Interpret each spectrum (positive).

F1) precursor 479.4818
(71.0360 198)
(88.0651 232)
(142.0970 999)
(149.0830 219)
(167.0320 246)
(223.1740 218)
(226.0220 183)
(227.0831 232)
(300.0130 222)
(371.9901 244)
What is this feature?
No annotation. RT = 2135 s

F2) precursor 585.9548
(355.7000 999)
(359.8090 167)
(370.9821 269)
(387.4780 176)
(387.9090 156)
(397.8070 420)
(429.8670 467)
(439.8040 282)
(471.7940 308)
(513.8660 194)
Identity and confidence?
Likely inorganic or metal-containing ion. RT = 2135 s

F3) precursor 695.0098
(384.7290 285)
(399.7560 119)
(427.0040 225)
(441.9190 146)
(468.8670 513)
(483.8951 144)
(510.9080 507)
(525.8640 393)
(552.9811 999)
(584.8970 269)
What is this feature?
Likely inorganic or metal-containing ion. RT = 2135 s

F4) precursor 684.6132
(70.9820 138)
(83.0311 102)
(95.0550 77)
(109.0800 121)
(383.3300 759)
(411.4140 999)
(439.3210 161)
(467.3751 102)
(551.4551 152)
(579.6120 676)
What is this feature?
Best ion formula, uncertain: C41H82NO6+. A better scan would help confirm this. Some main peaks are unassigned, so the spectrum may be mixed. RT = 2135 s

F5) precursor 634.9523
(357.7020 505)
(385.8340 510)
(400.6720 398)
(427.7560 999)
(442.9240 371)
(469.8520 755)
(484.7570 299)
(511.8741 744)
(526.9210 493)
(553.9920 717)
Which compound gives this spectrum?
Likely inorganic or metal-containing ion. RT = 2135 s

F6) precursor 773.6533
(86.1021 46)
(184.0300 999)
(184.9951 117) "C2H6N2O6P+"
(424.8320 26)
(466.8231 26)
(509.0760 31)
(540.9280 27)
(576.7850 32)
(649.6130 88)
(713.8301 25)
Annotation?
Likely the lipid PE-Cer 42:1;O2 (C44H89N2O6P, [M+H]+). RT = 2137 s

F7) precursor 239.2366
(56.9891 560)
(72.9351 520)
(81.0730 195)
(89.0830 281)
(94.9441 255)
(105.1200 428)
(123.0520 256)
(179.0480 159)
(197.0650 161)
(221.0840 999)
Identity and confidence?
Unassigned. RT = 2138 s

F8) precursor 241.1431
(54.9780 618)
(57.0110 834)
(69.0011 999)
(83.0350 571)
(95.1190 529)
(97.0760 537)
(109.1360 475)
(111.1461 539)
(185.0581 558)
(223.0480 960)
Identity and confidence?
Not annotated. RT = 2139 s

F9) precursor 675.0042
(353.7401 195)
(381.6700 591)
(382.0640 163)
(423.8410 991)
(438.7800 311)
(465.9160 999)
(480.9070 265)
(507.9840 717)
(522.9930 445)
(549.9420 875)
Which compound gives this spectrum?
Likely inorganic or metal-containing ion. RT = 2140 s

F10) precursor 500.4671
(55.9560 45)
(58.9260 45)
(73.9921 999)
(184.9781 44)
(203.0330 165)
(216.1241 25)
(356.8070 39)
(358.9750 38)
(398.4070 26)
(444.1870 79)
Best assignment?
Best ion formula, uncertain: C30H62NO4+. Some main peaks are unassigned, so the spectrum may be mixed. RT = 2143 s

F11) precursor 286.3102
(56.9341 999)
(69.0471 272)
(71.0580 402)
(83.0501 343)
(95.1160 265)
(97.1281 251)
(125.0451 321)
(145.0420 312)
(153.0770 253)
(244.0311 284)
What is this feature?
Unassigned. RT = 2145 s

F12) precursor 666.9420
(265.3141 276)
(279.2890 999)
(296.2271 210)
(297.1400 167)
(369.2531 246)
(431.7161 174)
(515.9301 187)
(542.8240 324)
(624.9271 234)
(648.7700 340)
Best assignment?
Likely inorganic or metal-containing ion. RT = 2147 s

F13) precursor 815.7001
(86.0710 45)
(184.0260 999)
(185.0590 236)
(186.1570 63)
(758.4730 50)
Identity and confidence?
Best ion formula, uncertain: C47H96N2O6P+. RT = 2149 s

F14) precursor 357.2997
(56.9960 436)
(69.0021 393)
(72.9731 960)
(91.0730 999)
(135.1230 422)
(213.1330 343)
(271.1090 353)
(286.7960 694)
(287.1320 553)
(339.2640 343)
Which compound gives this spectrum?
No confident match or formula. RT = 2151 s

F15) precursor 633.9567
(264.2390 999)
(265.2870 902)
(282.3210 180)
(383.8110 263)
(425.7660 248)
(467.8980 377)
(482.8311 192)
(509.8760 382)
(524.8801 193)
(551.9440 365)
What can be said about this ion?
Likely inorganic or metal-containing ion. RT = 2152 s

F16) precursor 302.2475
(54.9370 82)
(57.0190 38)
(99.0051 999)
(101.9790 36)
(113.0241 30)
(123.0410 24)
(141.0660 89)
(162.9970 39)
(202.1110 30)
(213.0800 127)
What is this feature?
Best ion formula, uncertain: C20H32NO+. Some main peaks are unassigned, so the spectrum may be mixed. RT = 2154 s

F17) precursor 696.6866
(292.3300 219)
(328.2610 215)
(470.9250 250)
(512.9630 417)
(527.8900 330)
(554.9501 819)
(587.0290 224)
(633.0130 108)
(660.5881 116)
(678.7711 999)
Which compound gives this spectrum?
Best ion formula, uncertain: C44H90NO4+. Some main peaks are unassigned, so the spectrum may be mixed. RT = 2157 s

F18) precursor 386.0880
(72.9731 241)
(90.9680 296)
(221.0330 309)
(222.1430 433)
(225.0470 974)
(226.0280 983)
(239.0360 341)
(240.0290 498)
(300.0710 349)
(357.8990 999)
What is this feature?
Mass differences fit C6H10O4 to 240.0290. RT = 2157 s

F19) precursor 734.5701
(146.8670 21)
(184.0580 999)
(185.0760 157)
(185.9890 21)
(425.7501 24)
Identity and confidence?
Best ion formula, uncertain: C40H81NO8P+. RT = 2158 s

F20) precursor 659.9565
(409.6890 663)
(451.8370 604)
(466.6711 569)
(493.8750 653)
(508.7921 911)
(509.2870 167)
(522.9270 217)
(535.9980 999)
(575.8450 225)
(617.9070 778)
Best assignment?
Likely inorganic or metal-containing ion. RT = 2160 s

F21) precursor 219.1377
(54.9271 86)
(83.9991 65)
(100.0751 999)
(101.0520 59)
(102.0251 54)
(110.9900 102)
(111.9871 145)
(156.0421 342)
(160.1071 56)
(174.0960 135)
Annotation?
No confident match or formula. RT = 2163 s

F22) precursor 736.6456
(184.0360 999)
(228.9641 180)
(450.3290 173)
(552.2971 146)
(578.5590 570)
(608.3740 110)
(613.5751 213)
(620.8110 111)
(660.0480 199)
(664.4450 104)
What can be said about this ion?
Best ion formula, uncertain: C45H86NO6+. RT = 2163 s

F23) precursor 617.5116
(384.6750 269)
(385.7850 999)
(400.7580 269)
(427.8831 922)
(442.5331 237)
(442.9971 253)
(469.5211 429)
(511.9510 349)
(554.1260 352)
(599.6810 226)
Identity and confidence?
Likely inorganic or metal-containing ion. RT = 2163 s

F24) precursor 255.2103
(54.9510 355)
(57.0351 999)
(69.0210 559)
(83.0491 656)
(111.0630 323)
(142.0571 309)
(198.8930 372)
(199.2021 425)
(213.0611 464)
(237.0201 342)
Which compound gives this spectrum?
Unassigned. RT = 2165 s

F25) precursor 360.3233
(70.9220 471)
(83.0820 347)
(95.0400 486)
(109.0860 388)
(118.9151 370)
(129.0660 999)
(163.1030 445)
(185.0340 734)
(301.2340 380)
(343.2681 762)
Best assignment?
Unknown. RT = 2165 s

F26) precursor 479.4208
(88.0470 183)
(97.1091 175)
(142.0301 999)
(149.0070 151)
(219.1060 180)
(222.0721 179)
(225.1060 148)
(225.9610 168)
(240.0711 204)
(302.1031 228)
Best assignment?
Unknown. RT = 2169 s

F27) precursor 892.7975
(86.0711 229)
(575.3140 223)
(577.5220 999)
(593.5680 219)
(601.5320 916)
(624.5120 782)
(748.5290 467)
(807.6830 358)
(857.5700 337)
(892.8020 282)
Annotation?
Not annotated. RT = 2171 s

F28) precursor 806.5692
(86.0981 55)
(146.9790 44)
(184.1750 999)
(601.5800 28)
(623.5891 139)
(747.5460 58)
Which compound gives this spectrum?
Best ion formula, uncertain: C46H81NO8P+. Some main peaks are unassigned, so the spectrum may be mixed. RT = 2172 s

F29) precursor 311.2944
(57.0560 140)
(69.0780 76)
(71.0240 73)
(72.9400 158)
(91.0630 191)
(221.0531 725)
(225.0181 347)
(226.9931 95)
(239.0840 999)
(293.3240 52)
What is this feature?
Best ion formula, uncertain: C20H39O2+. Some main peaks are unassigned, so the spectrum may be mixed. RT = 2175 s

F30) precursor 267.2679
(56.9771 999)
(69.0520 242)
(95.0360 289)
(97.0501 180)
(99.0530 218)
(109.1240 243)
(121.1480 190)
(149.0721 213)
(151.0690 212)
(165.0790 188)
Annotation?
Unknown. RT = 2179 s

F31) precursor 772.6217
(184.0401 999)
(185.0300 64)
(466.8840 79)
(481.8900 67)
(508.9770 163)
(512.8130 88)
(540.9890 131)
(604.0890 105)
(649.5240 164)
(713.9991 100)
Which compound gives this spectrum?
Best ion formula, uncertain: C44H87NO7P+. RT = 2180 s

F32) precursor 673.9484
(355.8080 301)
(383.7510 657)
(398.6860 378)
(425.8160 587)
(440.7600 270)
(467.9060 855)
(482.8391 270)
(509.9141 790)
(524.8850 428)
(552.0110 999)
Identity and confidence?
Likely inorganic or metal-containing ion. RT = 2180 s

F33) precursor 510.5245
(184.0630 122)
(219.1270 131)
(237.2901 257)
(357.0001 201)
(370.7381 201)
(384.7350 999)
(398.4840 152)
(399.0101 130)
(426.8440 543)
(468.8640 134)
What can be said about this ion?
Best ion formula, uncertain: C33H68NO2+. Some main peaks are unassigned, so the spectrum may be mixed. RT = 2183 s

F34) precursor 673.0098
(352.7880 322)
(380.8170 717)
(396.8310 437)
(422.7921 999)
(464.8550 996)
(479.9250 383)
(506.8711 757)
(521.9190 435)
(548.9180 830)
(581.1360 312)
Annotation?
Likely inorganic or metal-containing ion. RT = 2183 s

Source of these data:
Source: Homo sapiens
Mass spectrometer: Orbitrap Eclipse
This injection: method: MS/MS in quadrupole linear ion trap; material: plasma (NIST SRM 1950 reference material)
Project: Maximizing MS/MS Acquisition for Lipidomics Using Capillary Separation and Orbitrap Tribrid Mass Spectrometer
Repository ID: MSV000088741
